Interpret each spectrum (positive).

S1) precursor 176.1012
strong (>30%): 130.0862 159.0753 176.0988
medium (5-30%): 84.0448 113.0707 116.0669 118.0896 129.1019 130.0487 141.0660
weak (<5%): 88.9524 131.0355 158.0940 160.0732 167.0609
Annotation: Precursor loses NH3 to 159.0753. Fragments with one fitting formula: 130.0862 C6H12NO2+, 129.1019 C6H13N2O+, 113.0707 C5H9N2O+. RT 0.4 min.

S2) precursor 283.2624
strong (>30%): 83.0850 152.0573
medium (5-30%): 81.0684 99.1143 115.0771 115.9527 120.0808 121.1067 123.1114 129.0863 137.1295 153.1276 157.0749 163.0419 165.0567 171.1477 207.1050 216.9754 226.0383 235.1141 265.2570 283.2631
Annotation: Fragments with one fitting formula: 153.1276 C10H17O+, 83.0850 C6H11+. RT 0.7 min.

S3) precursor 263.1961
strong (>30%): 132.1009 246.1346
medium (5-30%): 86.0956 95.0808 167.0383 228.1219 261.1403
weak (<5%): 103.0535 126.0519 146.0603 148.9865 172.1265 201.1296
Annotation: Ion formula C12H27N2O4+; adduct and structure open. A better scan would help confirm this. Estimated probability 0.98. RT 0.6 min.

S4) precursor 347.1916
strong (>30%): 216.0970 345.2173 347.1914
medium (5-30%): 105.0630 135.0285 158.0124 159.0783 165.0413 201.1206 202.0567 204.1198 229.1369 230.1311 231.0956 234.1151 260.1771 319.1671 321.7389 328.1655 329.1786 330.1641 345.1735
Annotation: Precursor loses NH3 to 330.1641. Best ion formula, uncertain: C14H27N4O6+. A better scan would help confirm this. RT 1.6 min.

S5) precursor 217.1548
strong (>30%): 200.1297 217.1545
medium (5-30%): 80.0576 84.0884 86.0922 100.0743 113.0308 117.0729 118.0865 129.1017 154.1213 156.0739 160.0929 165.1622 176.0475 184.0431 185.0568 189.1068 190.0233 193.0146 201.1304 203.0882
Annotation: Ion formula C10H21N2O3+; adduct and structure open. A better scan would help confirm this. RT 1.6 min.

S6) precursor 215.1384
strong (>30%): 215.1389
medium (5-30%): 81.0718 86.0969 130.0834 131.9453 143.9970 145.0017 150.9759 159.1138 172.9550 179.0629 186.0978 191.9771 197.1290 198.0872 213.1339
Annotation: Precursor loses H2O to 197.1290, C5H7NO3 to 86.0969. Best ion formula, uncertain: C10H19N2O3+. A better scan would help confirm this. RT 0.7 min.

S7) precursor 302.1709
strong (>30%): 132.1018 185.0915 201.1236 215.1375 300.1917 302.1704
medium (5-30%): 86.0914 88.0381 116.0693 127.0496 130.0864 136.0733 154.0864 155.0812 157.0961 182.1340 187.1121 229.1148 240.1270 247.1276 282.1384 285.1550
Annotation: Best ion formula, uncertain: C13H24N3O5+. A better scan would help confirm this. RT 1.6 min.

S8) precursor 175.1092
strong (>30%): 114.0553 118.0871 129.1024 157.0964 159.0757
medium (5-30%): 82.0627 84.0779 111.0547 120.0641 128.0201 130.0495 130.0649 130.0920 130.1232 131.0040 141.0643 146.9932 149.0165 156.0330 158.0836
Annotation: Precursor loses NH3 to 158.0836. Fragments with one fitting formula: 130.0495 C5H8NO3+, 129.1024 C6H13N2O+, 114.0553 C5H8NO2+. RT 0.4 min.

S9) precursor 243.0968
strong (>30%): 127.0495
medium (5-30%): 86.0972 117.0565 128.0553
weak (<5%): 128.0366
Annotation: Likely Thymidine, Cc1cn(C2CC(O)C(CO)O2)c(=O)[nH]c1=O (C10H14N2O5, [M+H]+). Likely class: Pyrimidine nucleosides. Estimated probability 0.79. RT 1.6 min.
Chance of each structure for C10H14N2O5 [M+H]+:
  0.79 Thymidine, Cc1cn(C2CC(O)C(CO)O2)c(=O)[nH]c1=O
  0.04 CC=C1C(=O)NC(=O)N1C1CC(O)C(CO)O1
  0.17 not listed

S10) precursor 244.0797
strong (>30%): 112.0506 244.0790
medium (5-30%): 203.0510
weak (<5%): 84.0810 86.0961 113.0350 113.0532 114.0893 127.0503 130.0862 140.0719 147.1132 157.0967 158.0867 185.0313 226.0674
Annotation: Ion formula C8H15NNaO6+; adduct and structure open. A better scan would help confirm this. RT 0.3 min.

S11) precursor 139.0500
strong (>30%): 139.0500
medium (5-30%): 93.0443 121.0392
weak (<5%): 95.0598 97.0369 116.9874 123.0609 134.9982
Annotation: Precursor loses H2O to 121.0392, CH2O2 to 93.0443. Likely Urocanic acid, O=C(O)C=Cc1cnc[nH]1 (C6H6N2O2, [M+H]+). Likely class: Azoles. Estimated probability 0.78. RT 0.4 min.
Chance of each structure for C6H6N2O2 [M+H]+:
  0.78 Urocanic acid, O=C(O)C=Cc1cnc[nH]1
  0.22 not listed

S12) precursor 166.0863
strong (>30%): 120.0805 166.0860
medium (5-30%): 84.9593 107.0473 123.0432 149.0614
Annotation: Precursor loses CH2O2 to 120.0805. Tentatively Phenylalanine, NC(Cc1ccccc1)C(=O)O (C9H11NO2, [M+H]+). A better scan would help confirm this. Estimated probability 0.60. RT 0.4 min.
Chance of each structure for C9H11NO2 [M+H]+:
  0.60 Phenylalanine, NC(Cc1ccccc1)C(=O)O
  0.40 not listed

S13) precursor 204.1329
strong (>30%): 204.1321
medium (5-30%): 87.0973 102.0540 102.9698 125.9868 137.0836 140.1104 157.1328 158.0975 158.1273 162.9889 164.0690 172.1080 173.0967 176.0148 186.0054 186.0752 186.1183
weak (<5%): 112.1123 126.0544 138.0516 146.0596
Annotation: Precursor loses CH4O to 172.1080, CH2O2 to 158.1273. Fragments with one fitting formula: 172.1080 C7H14N3O2+. RT 0.7 min.

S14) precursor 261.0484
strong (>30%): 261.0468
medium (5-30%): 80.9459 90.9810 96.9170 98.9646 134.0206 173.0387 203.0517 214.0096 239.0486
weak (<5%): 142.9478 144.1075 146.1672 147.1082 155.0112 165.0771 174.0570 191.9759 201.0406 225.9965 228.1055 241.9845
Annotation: Not annotated. RT 0.3 min.

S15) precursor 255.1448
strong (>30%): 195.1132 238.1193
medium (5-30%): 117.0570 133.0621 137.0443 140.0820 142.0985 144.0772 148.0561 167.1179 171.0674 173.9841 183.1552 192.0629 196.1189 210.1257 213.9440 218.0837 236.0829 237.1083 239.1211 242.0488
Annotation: Precursor loses NH3 to 238.1193. Best ion formula, uncertain: C11H19N4O3+. Estimated probability 0.75. RT 1.6 min.

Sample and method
Species: Mus musculus
Instrument: maXis
Preparation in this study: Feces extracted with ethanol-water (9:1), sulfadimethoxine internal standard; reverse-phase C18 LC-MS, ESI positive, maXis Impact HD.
Sample metadata: time: 4 months; extract: ethanol-water (9:1); method: reverse phase C18, ESI positive, maXis Impact HD; genotype: Cd8a knockout; health: FVB NASH driven HCC, CD8ko; material: feces; antibiotics: none; strain: FVB; treatment: high-fat diet
Dataset: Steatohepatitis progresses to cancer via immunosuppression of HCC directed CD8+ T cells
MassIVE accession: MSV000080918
